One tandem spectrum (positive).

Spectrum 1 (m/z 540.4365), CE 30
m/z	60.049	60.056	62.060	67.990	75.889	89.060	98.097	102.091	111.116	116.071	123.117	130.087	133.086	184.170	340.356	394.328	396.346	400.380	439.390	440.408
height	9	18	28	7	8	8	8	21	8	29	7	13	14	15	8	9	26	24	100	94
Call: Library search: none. Formula: undetermined. Fragments with one fitting formula: 133.086 C6H13O3+, 116.071 C5H10NO2+, 102.091 C5H12NO+, 98.097 C6H12N+, 89.060 C4H9O2+, 62.060 C2H8NO+. The spectrum may be mixed. tR 316 s.

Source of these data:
Species: Caenorhabditis elegans
MS platform: Thermo Orbitrap ID-X Tribrid
Method: positive mode lipidomics, C18
Time: day 1 adult
Medium: NGM plates with OP50, 51 mM NaCl
Material: whole worms (day 1 adults)
Genotype: wild type
Run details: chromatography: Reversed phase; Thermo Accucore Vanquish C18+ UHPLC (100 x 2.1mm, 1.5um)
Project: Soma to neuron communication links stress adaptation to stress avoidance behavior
